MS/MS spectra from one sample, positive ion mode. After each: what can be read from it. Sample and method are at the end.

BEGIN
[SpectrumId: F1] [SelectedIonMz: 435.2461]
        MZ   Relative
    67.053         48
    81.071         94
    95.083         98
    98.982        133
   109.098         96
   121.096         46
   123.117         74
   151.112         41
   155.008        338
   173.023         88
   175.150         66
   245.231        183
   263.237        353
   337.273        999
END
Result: Tentatively the lipid LPA 18:2 (C21H39O7P, [M+H]+). Estimated probability 0.53. Elutes at 230 s.
Annotated peaks: m/z 337.273 C21H37O3+ loss of H3PO4; m/z 263.237 C18H31O+ loss of C3H9O6P; m/z 155.008 C3H8O5P+; m/z 151.112 C10H15O+; m/z 123.117 C9H15+; m/z 98.982 H4O4P+; m/z 95.083 C7H11+; m/z 67.053 C5H7+

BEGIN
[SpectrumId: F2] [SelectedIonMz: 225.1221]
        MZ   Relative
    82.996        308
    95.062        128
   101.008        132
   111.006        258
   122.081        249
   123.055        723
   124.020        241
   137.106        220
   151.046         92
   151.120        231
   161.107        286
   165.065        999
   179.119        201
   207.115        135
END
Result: Ion C11H17N2O3+, likely [M+H]+ of C11H16N2O3; structure open. Estimated probability 0.79. Elutes at 225 s.
Annotated peaks: m/z 165.065 C8H9N2O2+ loss of C3H8O; m/z 161.107 C10H13N2+ loss of CH2O2 + H2O; m/z 151.120 C9H15N2+ loss of C2H2O3; m/z 137.106 C8H13N2+ loss of C3H4O3; m/z 123.055 C6H7N2O+ loss of C5H10O2; m/z 122.081 C4H12NO3+ loss of C7H5N; m/z 111.006 C5H3O3+ loss of C6H14N2; m/z 95.062 C5H7N2+ loss of C6H10O3
Chance of each structure for C11H16N2O3 [M+H]+: 0.29 Nifenalol, CC(C)NCC(O)c1ccc([N+](=O)[O-])cc1; 0.71 not listed

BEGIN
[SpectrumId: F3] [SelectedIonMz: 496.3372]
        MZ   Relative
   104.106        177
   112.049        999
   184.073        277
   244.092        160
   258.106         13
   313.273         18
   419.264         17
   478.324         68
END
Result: Composition C24H51NO7P+; not identified further. Much of the strong signal is not assigned to this ion. Elutes at 229 s.

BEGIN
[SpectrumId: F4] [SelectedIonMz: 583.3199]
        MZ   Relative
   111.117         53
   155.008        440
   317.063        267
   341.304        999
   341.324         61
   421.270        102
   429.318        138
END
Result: Probably LPI 18:0, C27H53O12P, as [M+H-H2O]+. Estimated probability 0.76. Elutes at 231 s.
Annotated peaks: m/z 429.318 C24H45O6+ loss of C3H7O5P; m/z 421.270 C21H42O6P+ loss of C6H10O5; m/z 341.304 C21H41O3+; m/z 155.008 C3H8O5P+; m/z 111.117 C8H15+

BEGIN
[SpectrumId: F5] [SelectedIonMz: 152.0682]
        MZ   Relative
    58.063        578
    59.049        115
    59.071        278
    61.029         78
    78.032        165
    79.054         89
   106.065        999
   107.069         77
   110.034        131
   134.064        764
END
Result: Best ion formula, uncertain: C8H10NO2+. A better scan would help confirm this. Elutes at 230 s.

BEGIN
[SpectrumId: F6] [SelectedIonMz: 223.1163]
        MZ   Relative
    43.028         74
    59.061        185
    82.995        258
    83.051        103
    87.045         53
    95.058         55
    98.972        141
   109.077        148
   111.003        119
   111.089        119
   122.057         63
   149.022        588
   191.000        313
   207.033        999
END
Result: By mass alone: 87.045 C4H7O2+, 59.061 C2H7N2+. Formula: undetermined. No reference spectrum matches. Elutes at 231 s.

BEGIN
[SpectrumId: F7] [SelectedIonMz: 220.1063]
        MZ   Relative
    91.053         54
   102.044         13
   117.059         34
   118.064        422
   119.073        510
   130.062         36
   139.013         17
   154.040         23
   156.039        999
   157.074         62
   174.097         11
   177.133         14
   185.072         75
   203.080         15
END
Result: Best ion formula, uncertain: C11H14N3O2+. This spectrum alone may not be enough to confirm it. Much of the strong signal is not assigned to this ion. Elutes at 224 s.

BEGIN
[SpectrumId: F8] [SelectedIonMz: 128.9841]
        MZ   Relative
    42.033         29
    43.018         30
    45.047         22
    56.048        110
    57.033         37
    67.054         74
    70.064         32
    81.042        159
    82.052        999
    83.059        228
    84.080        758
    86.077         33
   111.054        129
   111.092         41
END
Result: Formula: undetermined. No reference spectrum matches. Elutes at 226 s.

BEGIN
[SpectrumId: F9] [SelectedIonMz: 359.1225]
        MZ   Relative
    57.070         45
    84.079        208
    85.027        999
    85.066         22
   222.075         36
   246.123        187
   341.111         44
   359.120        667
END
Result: By mass alone: 84.079 C5H10N+. Tentative formulas, best first: C18H19N2O6+ (score 0.49, explains 94%). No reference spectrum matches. Elutes at 226 s.

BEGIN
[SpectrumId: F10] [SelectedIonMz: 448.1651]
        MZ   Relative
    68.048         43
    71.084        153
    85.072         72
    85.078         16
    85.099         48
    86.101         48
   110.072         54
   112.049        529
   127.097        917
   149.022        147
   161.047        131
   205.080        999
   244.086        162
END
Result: By mass alone: 71.084 C5H11+. Tentative formulas, best first: C25H26N3O3S+ (score 0.09, explains 89%). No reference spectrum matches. Elutes at 229 s.

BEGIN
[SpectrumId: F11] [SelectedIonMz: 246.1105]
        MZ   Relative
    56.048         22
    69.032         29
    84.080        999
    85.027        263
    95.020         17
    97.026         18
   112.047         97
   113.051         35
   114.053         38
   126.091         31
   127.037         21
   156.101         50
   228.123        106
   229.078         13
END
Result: Tentative formulas, best first: C14H16NO3+ (score 0.88, explains 73%). The first would be C14H15NO3 as [M+H]+. If C14H16NO3+: assigned ions: 85.027 C4H5O2+, 84.080 C5H10N+. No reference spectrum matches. Elutes at 231 s.

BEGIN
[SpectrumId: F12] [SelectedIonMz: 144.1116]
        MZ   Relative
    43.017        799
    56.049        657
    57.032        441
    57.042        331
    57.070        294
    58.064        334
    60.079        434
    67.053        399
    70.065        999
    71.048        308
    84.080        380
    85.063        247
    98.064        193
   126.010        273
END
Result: Best ion formula, uncertain: C6H14N3O+. Estimated probability 0.57. Elutes at 226 s.
Annotated peaks: m/z 85.063 C5H9O+ loss of CH5N3; m/z 84.080 C5H10N+ loss of CH4N2O; m/z 71.048 C4H7O+ loss of C2H7N3; m/z 70.065 C4H8N+ loss of C2H6N2O; m/z 67.053 C5H7+ loss of CH7N3O; m/z 60.079 C3H10N+ loss of C3H4N2O; m/z 58.064 C3H8N+ loss of C3H6N2O; m/z 57.070 C4H9+ loss of C2H5N3O; m/z 57.032 C3H5O+ loss of C3H9N3; m/z 56.049 C3H6N+ loss of C3H8N2O; m/z 43.017 C2H3O+ loss of C4H11N3

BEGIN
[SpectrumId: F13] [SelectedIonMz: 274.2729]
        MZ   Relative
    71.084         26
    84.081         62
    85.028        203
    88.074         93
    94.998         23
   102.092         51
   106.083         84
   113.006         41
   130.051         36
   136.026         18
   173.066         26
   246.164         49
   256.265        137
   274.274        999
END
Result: Composition C16H36NO2+; not identified further. Elutes at 225 s.

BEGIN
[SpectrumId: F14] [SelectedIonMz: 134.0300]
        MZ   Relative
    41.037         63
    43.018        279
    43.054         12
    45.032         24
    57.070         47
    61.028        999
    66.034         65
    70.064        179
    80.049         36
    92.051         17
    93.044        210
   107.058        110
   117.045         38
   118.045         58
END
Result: Likely Cytosine, N=c1ccnc(O)[nH]1 (C4H5N3O, [M+Na]+). Class: Diazines. This ion alone may not settle the call. Estimated probability 0.83. Elutes at 230 s.
Annotated peaks: m/z 66.034 C4H4N+ loss of HN2NaO; m/z 43.018 C2H3O+ loss of C2H2N3Na; m/z 41.037 C3H5+ loss of CN3NaO

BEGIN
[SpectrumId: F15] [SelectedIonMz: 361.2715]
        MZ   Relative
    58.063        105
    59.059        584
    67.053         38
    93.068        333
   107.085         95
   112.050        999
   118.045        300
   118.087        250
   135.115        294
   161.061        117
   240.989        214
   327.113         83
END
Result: Best ion formula, uncertain: C23H37O3+. Estimated probability 0.55. Elutes at 230 s.
Annotated peaks: m/z 135.115 C10H15+; m/z 107.085 C8H11+; m/z 93.068 C7H9+
Chance of each structure for C23H36O3 [M+H]+: 0.38 Drostanolone propionate, CCC(=O)OC1CCC2C3CCC4CC(=O)C(C)CC4(C)C3CCC12C; 0.62 not listed

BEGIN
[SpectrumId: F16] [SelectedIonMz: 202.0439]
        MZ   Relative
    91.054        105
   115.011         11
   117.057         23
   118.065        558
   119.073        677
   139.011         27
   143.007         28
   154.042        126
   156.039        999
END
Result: Neutral losses: CH2O2 to 156.039, CH4S to 154.042. Formula: undetermined. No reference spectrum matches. Elutes at 224 s.

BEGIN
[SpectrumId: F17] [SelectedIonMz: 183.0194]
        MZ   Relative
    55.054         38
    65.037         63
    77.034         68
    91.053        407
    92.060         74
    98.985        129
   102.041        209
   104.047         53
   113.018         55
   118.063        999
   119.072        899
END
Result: Composition C9H8ClO2+; not identified further. This ion alone may not settle the call. Much of the strong signal is not assigned to this ion. Elutes at 224 s.

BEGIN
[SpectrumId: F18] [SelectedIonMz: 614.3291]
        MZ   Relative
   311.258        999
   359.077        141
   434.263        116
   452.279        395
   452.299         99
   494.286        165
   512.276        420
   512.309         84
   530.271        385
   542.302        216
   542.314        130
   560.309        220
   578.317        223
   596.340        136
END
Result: Neutral losses: C6H10O5 to 452.279, C6H12O6 to 434.263. Formula: undetermined. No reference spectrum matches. Elutes at 224 s.

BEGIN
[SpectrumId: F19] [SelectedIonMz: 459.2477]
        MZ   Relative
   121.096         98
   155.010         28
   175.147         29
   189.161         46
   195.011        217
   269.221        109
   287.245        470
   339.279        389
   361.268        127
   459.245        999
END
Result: Probably LPA 18:1, C21H41O7P, as [M+Na]+. This ion alone may not settle the call. Estimated probability 0.72. Elutes at 227 s.
Annotated peaks: m/z 459.245 C21H41NaO7P+ precursor; m/z 361.268 C21H38NaO3+ loss of H3PO4; m/z 175.147 C13H19+

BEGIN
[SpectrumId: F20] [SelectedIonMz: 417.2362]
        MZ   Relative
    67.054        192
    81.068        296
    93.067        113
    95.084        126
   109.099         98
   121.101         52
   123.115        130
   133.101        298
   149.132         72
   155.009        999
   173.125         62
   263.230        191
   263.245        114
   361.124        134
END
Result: Best ion formula, uncertain: C21H38O6P+. Estimated probability 0.64. Elutes at 230 s.
Annotated peaks: m/z 155.009 C3H8O5P+; m/z 149.132 C11H17+; m/z 133.101 C10H13+; m/z 123.115 C9H15+; m/z 121.101 C9H13+; m/z 109.099 C8H13+; m/z 95.084 C7H11+; m/z 81.068 C6H9+; m/z 67.054 C5H7+
Chance of each structure for C21H37O6P [M+H]+: 0.43 CPA(18:2(9Z,12Z)/0:0), CCCCCC=CCC=CCCCCCCCC(=O)OCC1COP(=O)(O)O1; 0.57 not listed

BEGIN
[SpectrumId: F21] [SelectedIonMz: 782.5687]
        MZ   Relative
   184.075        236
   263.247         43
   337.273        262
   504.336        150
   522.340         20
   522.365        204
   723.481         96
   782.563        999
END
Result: Probably PC 36:4, C44H80NO8P, as [M+H]+. Estimated probability 0.72. Elutes at 226 s.
Annotated peaks: m/z 782.563 C44H81NO8P+ precursor; m/z 522.365 C30H53NO4P+; m/z 337.273 C21H37O3+; m/z 184.075 C12H10NO+

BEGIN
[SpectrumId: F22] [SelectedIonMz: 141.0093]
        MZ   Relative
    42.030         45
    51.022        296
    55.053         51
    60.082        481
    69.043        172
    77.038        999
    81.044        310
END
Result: Best ion formula, uncertain: C7H6ClO+. Estimated probability 0.62. Elutes at 224 s.
Annotated peaks: m/z 77.038 C6H5+ loss of CHClO; m/z 51.022 C4H3+ loss of C3H3ClO
Chance of each structure for C7H5ClO [M+H]+: 0.46 Benzoyl chloride, O=C(Cl)c1ccccc1; 0.54 not listed

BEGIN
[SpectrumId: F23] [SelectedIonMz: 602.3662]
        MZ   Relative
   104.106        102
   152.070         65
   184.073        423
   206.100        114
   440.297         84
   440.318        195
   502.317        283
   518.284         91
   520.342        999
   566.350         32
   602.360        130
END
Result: Neutral losses: C6H10O5 to 440.318. By mass alone: 104.106 C5H14NO+. Tentative formulas, best first: C34H52NO8+ (score 0.20, explains 100%). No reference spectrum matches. Elutes at 225 s.

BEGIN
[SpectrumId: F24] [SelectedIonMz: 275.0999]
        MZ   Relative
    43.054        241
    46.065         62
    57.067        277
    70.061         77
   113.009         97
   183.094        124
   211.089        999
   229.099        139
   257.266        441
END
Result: By mass alone: 46.065 C2H8N+, 43.054 C3H7+. Formula: undetermined. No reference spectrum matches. Elutes at 229 s.

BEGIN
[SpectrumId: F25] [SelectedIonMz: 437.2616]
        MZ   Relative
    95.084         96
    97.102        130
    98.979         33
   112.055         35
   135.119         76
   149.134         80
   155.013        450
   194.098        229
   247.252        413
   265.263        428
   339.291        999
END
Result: Probably LPA 18:1, C21H41O7P, as [M+H]+. Estimated probability 0.80. Elutes at 229 s.
Annotated peaks: m/z 339.291 C21H39O3+ loss of H3PO4; m/z 97.102 C7H13+; m/z 95.084 C7H11+

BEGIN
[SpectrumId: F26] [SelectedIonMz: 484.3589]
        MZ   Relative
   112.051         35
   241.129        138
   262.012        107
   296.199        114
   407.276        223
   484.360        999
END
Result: Tentative formulas, best first: C27H50NO6+ (score 0.46, explains 100%). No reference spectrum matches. Elutes at 229 s.

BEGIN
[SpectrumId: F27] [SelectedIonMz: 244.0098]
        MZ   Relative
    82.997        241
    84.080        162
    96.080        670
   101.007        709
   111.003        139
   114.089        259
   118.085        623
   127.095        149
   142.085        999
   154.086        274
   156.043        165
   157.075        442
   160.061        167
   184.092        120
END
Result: Formula: undetermined. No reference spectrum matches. Elutes at 224 s.

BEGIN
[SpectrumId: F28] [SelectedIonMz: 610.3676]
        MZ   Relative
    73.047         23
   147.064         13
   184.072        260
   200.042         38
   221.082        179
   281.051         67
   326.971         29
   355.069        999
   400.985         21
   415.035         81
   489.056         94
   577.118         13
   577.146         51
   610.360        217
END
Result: Likely siloxane background ion. Estimated probability 0.95. Elutes at 231 s.

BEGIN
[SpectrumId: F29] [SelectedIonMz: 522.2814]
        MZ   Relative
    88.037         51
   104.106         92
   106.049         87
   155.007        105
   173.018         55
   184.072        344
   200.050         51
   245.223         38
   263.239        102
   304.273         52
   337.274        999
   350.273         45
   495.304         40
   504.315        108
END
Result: By mass alone: 106.049 C3H8NO3+, 104.106 C5H14NO+. Formula: undetermined. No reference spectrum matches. Elutes at 226 s.

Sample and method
Preparation in this study: UPLC-QTOF-MS of vinegar, positive mode.
Study design: Metabolites in vinegar were profiled by UPLC-QTOF-MS.
Method: positive mode UPLC-QTOF
Run type: pooled QC
Dataset: Analysis of metabolites in vinegar using UPLC-Qtof-MS
Repository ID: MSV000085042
